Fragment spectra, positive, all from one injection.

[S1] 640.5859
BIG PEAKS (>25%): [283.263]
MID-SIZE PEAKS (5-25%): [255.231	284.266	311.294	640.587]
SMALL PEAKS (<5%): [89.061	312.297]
Tentative composition C39H78NO5+. Retention 449 s.
Fragment ions: 255.231 C16H31O2+; 283.263 C18H35O2+; 311.294 C20H39O2+; 640.587 C39H78NO5+ (precursor)

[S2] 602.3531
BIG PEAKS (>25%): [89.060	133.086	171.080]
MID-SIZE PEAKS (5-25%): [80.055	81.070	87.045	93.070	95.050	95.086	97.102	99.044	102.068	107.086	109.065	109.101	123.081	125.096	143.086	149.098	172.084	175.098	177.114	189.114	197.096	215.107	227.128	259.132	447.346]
Tentative composition C30H52NO11+. Retention 254 s.
Fragment ions: 81.070 C6H9+; 87.045 C4H7O2+; 89.060 C4H9O2+; 93.070 C7H9+; 95.050 C6H7O+; 95.086 C7H11+; 97.102 C7H13+; 99.044 C5H7O2+; 107.086 C8H11+; 109.065 C7H9O+; 109.101 C8H13+; 123.081 C8H11O+; 125.096 C8H13O+; 133.086 C6H13O3+; 143.086 C11H11+; 171.080 C12H11O+; 177.114 C11H15NO+•; 197.096 C14H13O+; 215.107 C14H15O2+; 227.128 C12H19O4+; 259.132 C16H19O3+; 447.346 C28H47O4+ loss of C2H5NO7

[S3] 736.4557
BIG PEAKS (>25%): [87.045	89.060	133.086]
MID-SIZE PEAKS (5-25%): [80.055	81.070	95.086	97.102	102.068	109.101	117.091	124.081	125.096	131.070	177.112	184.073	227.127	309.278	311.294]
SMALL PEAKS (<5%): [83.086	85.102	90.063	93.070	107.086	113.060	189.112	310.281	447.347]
By mass alone: 133.086 C6H13O3+, 131.070 C6H11O3+, 125.096 C8H13O+, 117.091 C6H13O2+, 109.101 C8H13+, 97.102 C7H13+, 95.086 C7H11+, 89.060 C4H9O2+, 87.045 C4H7O2+, 81.070 C6H9+. Often a marker: 133.086 (polyethylene glycol unit), 89.060 (polyethylene glycol unit); isomers are possible. Retention 314 s.

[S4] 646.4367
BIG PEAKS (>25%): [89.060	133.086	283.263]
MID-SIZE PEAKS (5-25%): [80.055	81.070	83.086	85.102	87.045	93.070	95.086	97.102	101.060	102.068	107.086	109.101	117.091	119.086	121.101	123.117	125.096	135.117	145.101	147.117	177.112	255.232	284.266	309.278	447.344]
Tentative composition C30H64NO13+. The call may need more than this one scan. Retention 337 s.
Chance of each structure for C30H60O13 [M+NH4]+: 0.38 CCCCCCCC(=O)OCCOCCOCCOCCOCCOCCOCCOCCOCCOCCOCCO; 0.04 CCCCC(CC)C(=O)OCCOCCOCCOCCOCCOCCOCCOCCOCCOCCOCCO; 0.58 something else
Fragment ions: 81.070 C6H9+; 83.086 C6H11+; 85.102 C6H13+; 87.045 C4H7O2+; 89.060 C4H9O2+; 93.070 C7H9+; 95.086 C7H11+; 97.102 C7H13+; 101.060 C5H9O2+; 107.086 C8H11+; 109.101 C8H13+; 117.091 C6H13O2+; 119.086 C9H11+; 121.101 C9H13+; 123.117 C9H15+; 125.096 C8H13O+; 133.086 C6H13O3+; 135.117 C10H15+; 145.101 C11H13+; 147.117 C11H15+; 177.112 C8H17O4+; 255.232 C16H31O2+; 283.263 C18H35O2+; 309.278 C20H37O2+

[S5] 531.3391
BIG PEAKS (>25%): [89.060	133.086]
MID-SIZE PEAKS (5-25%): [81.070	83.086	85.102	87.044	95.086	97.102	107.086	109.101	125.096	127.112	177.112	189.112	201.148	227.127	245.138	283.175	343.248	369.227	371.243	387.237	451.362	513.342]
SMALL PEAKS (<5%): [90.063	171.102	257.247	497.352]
By mass alone: 133.086 C6H13O3+, 127.112 C8H15O+, 125.096 C8H13O+, 109.101 C8H13+, 107.086 C8H11+, 97.102 C7H13+, 95.086 C7H11+, 89.060 C4H9O2+, 87.044 C4H7O2+, 85.102 C6H13+, 83.086 C6H11+, 81.070 C6H9+. Often a marker: 133.086 (polyethylene glycol unit), 89.060 (polyethylene glycol unit); isomers are possible. Retention 323 s.

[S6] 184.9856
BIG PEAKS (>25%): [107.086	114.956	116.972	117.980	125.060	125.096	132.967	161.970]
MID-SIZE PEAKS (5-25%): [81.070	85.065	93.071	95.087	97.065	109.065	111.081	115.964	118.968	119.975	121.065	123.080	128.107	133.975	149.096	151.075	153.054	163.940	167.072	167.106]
No annotation. Retention 72 s.

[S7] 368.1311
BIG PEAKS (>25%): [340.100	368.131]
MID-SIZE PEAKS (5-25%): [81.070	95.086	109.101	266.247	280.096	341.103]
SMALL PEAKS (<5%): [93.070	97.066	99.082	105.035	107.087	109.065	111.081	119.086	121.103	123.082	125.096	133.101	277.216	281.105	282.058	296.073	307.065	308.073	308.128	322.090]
Formula candidates: C21H22NO3S+ (score 0.34, explains 72%). Neutral losses: C2H4 to 340.100. By mass alone: 133.101 C10H13+, 125.096 C8H13O+, 119.086 C9H11+, 111.081 C7H11O+, 109.101 C8H13+, 109.065 C7H9O+, 95.086 C7H11+, 93.070 C7H9+, 81.070 C6H9+. Retention 274 s.

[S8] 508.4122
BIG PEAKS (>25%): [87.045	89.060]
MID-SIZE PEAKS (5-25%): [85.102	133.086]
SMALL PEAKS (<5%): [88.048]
By mass alone: 133.086 C6H13O3+, 89.060 C4H9O2+, 87.045 C4H7O2+, 85.102 C6H13+. Often a marker: 89.060 (polyethylene glycol unit); isomers are possible. Retention 362 s.

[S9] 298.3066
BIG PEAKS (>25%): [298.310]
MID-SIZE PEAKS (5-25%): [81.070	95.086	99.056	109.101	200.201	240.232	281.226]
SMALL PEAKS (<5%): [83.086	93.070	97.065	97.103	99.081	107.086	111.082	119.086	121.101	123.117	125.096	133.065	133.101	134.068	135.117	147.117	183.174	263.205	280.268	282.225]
By mass alone: 97.065 C6H9O+, 95.086 C7H11+, 93.070 C7H9+, 83.086 C6H11+, 81.070 C6H9+. Retention 275 s.

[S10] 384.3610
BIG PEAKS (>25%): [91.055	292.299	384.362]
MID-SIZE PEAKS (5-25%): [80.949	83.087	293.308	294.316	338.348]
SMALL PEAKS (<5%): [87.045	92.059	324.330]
C27H46N+; most likely C27H46N as [M]+. No structure assigned. Retention 450 s.
Chance of each structure for C27H46N [M]+: 0.14 CCCCCC=CCC=CCCCCCCCC[N+](C)(C)Cc1ccccc1 (in silico); 0.86 something else
Fragment ions: 91.055 C7H7+; 292.299 C20H38N+ loss of C7H8; 294.316 C20H40N+ loss of C7H6; 384.362 C27H46N+ (precursor)

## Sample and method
Listed for the study as a whole: Homo sapiens, environmental samples
Acquired on: Orbitrap (Q-Exactive)
Study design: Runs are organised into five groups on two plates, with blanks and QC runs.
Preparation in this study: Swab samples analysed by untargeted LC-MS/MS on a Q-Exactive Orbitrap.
Material: swab
Accession: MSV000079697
